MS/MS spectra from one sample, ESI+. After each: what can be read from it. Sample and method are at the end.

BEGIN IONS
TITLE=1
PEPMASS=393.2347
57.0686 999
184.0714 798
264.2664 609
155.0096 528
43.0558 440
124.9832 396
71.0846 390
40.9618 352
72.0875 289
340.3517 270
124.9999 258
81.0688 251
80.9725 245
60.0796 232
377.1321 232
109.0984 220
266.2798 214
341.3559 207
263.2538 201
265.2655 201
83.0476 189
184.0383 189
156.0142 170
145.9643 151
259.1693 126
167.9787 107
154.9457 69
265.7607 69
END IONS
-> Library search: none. Formula: undetermined. Low-mass fragments fit 71.0846 C5H11+, 60.0796 C3H10N+, 57.0686 C4H9+, 43.0558 C3H7+. It comes off at 13.0 min. Energy setting: 20.

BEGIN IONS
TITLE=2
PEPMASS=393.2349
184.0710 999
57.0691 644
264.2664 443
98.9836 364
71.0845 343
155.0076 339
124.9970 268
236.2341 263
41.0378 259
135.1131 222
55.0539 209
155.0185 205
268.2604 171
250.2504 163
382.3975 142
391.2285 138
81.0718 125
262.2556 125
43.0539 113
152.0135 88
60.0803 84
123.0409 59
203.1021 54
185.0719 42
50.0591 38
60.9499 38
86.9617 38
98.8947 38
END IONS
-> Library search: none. Formula: undetermined. Low-mass fragments fit 71.0845 C5H11+, 60.0803 C3H10N+, 57.0691 C4H9+, 55.0539 C4H7+, 43.0539 C3H7+, 41.0378 C3H5+. It comes off at 13.0 min. Energy setting: 20.

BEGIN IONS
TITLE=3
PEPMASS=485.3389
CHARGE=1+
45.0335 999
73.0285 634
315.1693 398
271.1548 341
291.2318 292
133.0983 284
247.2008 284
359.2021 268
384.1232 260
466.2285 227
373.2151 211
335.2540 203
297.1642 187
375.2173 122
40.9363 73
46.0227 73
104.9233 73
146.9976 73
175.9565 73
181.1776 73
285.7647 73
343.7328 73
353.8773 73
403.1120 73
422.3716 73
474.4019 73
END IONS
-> Tentative composition C27H49O7+. A better scan would help confirm this. It comes off at 13.0 min. Energy setting: 20.
Peak formulas, by exact mass: 45.0335 = C2H5O+; 73.0285 = C3H5O2+; 271.1548 = C14H23O5+; 291.2318 = C19H31O2+ (loss of C8H18O5); 335.2540 = C21H35O3+ (loss of C6H14O4); 359.2021 = C18H31O7+ (loss of C9H18)

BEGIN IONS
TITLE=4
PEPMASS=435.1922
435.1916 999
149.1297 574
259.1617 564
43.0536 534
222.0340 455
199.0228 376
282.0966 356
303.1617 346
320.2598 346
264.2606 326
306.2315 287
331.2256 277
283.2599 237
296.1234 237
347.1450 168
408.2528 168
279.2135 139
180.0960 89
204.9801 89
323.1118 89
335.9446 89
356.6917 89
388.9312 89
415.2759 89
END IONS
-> Tentative composition C21H32NaO8+. A better scan would help confirm this. It comes off at 13.0 min. Energy setting: 20.

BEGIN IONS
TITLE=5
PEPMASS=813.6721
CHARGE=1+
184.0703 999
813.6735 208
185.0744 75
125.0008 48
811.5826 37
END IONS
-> Likely the lipid SM 42:2;O2 (C47H93N2O6P, [M+H]+). A better scan would help confirm this. It comes off at 13.0 min. Energy setting: 20.
Peak formulas, by exact mass: 125.0008 = C2H6O4P+; 184.0703 = C5H15NO4P+; 813.6735 = precursor

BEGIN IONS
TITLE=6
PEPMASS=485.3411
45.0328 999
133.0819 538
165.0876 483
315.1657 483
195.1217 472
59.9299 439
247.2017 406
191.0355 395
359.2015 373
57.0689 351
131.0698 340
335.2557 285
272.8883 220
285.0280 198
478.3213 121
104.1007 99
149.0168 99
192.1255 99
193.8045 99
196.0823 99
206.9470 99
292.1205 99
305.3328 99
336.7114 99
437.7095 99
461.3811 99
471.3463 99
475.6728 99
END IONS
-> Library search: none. Formula: undetermined. Low-mass fragments fit 57.0689 C4H9+, 45.0328 C2H5O+. It comes off at 13.0 min. Energy setting: 20.

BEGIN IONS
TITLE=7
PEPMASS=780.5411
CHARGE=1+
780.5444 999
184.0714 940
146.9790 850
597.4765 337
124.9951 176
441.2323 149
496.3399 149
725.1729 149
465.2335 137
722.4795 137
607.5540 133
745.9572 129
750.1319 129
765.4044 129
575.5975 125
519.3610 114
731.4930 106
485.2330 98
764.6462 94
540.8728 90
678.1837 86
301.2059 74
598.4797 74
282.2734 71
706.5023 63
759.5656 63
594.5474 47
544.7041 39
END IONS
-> Tentative composition C42H80NNaO8P+. Likely class: Glycerophospholipids. This ion alone may not settle the call. It comes off at 13.0 min. Energy setting: 20.
Peak formulas, by exact mass: 441.2323 = C21H39NaO6P+; 465.2335 = C23H39NaO6P+; 496.3399 = C24H51NO7P+; 780.5444 = precursor

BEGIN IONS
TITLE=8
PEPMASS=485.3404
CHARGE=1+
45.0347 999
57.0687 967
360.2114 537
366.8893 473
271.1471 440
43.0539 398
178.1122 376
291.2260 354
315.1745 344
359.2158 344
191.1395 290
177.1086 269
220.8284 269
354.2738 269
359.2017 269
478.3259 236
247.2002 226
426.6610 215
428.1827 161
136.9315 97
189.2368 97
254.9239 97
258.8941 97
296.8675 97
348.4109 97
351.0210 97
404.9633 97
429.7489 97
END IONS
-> Tentative composition C27H49O7+. A better scan would help confirm this. Much of the strong signal is not assigned to this ion. It comes off at 13.0 min. Energy setting: 20.

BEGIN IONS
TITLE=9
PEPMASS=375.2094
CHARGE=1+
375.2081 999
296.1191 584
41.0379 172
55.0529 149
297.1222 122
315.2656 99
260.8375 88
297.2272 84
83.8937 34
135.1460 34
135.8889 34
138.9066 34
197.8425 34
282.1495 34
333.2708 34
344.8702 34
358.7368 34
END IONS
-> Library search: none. Formula: undetermined. Low-mass fragments fit 55.0529 C4H7+, 41.0379 C3H5+. It comes off at 13.0 min. Energy setting: 20.

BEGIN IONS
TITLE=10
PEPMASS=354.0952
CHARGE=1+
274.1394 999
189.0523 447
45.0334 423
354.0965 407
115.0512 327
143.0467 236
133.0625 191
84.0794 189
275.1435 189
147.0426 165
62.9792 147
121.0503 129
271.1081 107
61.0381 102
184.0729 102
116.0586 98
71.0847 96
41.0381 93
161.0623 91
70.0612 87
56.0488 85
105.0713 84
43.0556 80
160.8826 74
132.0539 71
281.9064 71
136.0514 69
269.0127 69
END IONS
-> C16H20NO6S+; most likely C16H19NO6S as [M+H]+. No structure assigned. A better scan would help confirm this. It comes off at 13.0 min. Energy setting: 20.
Peak formulas, by exact mass: 41.0381 = C3H5+; 43.0556 = C3H7+; 45.0334 = C2H5O+; 56.0488 = C3H6N+; 71.0847 = C5H11+; 84.0794 = C5H10N+; 105.0713 = C5H13S+; 121.0503 = C4H9O4+; 133.0625 = C9H9O+; 143.0467 = C10H7O+; 147.0426 = C9H7O2+; 161.0623 = C7H13O2S+ (loss of C9H7NO4); 184.0729 = C12H10NO+ (loss of C4H10O5S); 189.0523 = C11H9O3+ (loss of C5H11NO3S); 274.1394 = C16H20NO3+ (loss of SO3); 354.0965 = precursor

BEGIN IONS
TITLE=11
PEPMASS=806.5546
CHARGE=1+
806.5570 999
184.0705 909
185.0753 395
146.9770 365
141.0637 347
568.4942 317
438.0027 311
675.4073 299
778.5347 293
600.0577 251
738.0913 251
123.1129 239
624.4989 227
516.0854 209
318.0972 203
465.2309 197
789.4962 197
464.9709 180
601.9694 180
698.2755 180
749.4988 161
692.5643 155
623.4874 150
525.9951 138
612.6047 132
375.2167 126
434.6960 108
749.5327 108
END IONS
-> Tentative composition C46H81NO8P+. A better scan would help confirm this. It comes off at 13.0 min. Energy setting: 20.

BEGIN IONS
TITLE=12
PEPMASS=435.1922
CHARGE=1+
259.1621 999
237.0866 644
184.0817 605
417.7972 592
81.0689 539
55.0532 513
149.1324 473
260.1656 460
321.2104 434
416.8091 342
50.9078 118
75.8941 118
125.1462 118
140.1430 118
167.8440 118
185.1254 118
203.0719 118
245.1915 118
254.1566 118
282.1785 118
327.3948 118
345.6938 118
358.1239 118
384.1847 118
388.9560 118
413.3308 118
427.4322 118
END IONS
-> Tentative composition C21H32NaO8+. A better scan would help confirm this. Much of the strong signal is not assigned to this ion. It comes off at 13.0 min. Energy setting: 20.

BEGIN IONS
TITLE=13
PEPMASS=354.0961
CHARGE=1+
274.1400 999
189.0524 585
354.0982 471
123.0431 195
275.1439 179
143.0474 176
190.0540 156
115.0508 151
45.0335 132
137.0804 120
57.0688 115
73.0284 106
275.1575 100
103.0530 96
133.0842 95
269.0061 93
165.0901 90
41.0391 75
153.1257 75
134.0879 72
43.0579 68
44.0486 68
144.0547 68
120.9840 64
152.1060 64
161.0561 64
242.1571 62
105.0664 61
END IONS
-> C16H20NO6S+; most likely C16H19NO6S as [M+H]+. No structure assigned. It comes off at 13.0 min. Energy setting: 20.
Peak formulas, by exact mass: 41.0391 = C3H5+; 44.0486 = C2H6N+; 45.0335 = C2H5O+; 57.0688 = C4H9+; 73.0284 = C3H5O2+; 103.0530 = C8H7+; 123.0431 = C7H7O2+; 133.0842 = C6H13O3+; 137.0804 = C5H13O4+; 143.0474 = C10H7O+; 152.1060 = C9H14NO+; 153.1257 = C10H17O+; 165.0901 = C10H13O2+ (loss of C6H7NO4S); 189.0524 = C11H9O3+ (loss of C5H11NO3S); 274.1400 = C16H20NO3+ (loss of SO3); 354.0982 = precursor
Chance of each structure for C16H19NO6S [M+H]+: O=C(C=CC=Cc1ccc(O)c(OS(=O)(=O)O)c1)N1CCCCC1 (in silico) 0.07; O=C(C=CC=Cc1ccc(OS(=O)(=O)O)c(O)c1)N1CCCCC1 (in silico) 0.04; other 0.89

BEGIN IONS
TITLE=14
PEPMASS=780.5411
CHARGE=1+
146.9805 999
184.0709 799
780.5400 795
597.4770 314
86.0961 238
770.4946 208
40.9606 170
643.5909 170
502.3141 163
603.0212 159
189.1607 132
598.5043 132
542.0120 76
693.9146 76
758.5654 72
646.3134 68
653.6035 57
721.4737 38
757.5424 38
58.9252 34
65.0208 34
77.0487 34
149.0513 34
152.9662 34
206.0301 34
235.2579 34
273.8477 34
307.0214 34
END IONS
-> Likely the lipid PC 34:2 (C42H80NO8P, [M+Na]+). This ion alone may not settle the call. It comes off at 13.0 min. Energy setting: 20.
Peak formulas, by exact mass: 86.0961 = C5H12N+; 146.9805 = C2H5NaO4P+; 780.5400 = precursor

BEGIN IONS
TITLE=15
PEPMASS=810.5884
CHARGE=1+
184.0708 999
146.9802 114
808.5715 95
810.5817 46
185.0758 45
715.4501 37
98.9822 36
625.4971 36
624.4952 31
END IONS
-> C46H85NO8P+; most likely C46H84NO8P as [M+H]+. No structure assigned. Likely class: Glycerophospholipids. A better scan would help confirm this. It comes off at 13.0 min. Energy setting: 20.
Peak formulas, by exact mass: 184.0708 = C5H15NO4P+

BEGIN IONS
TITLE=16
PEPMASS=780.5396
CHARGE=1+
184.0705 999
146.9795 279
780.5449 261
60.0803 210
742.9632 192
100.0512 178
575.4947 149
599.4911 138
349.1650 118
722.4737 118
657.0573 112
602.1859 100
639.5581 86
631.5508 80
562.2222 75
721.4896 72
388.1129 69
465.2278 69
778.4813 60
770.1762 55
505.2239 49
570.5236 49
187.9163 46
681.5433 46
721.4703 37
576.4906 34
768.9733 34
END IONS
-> Tentative composition C42H80NNaO8P+. Likely class: Glycerophospholipids. This ion alone may not settle the call. It comes off at 13.0 min. Energy setting: 20.
Peak formulas, by exact mass: 60.0803 = C3H10N+; 722.4737 = C38H70NNaO8P+ (loss of C4H10); 780.5449 = precursor

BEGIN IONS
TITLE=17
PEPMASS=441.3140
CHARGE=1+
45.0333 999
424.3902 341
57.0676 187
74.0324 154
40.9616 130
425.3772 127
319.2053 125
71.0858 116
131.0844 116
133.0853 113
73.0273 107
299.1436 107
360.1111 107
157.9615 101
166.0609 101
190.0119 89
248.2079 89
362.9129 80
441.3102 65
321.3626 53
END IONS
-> Tentative composition C25H45O6+. A better scan would help confirm this. It comes off at 13.0 min. Energy setting: 20.
Peak formulas, by exact mass: 45.0333 = C2H5O+; 71.0858 = C5H11+; 73.0273 = C3H5O2+; 131.0844 = C10H11+
Chance of each structure for C25H44O6 [M+H]+: CCCCCCCCCc1ccc(OCCOCCOCCOCCOCCO)cc1 0.28; CCCCCCCCCc1ccccc1OCCOCCOCCOCCOCCO 0.05; other 0.67

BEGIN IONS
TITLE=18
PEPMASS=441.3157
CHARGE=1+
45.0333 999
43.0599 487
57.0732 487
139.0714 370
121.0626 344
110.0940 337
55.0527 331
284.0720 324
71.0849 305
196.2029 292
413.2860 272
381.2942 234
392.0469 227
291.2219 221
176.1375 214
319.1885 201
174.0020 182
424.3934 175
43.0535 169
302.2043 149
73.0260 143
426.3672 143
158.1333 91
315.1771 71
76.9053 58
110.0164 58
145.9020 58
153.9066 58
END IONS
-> Tentative composition C25H45O6+. A better scan would help confirm this. Much of the strong signal is not assigned to this ion. It comes off at 13.0 min. Energy setting: 20.

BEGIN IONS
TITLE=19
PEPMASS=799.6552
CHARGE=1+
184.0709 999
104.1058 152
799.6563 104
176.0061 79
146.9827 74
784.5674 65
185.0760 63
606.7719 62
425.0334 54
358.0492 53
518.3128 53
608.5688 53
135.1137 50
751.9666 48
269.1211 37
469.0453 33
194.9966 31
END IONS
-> Likely the lipid SM 41:2;O2 (C46H91N2O6P, [M+H]+). A better scan would help confirm this. It comes off at 13.0 min. Energy setting: 20.
Peak formulas, by exact mass: 104.1058 = C5H14NO+; 135.1137 = C5H15N2O2+; 146.9827 = C4H4O4P+; 184.0709 = C5H15NO4P+; 799.6563 = precursor

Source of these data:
Organism: Homo sapiens
Mass spectrometer: Bruker TIMS tof MS
Run details: material: urine; extract: FASP filtrate; sample source: Urine; factor: Metabolite peak Area; chromatography: Reversed phase; Bruker Intensity Solo 1.8 C18-2 (2.1 × 100 mm 1.8 μm 90 Å)
Data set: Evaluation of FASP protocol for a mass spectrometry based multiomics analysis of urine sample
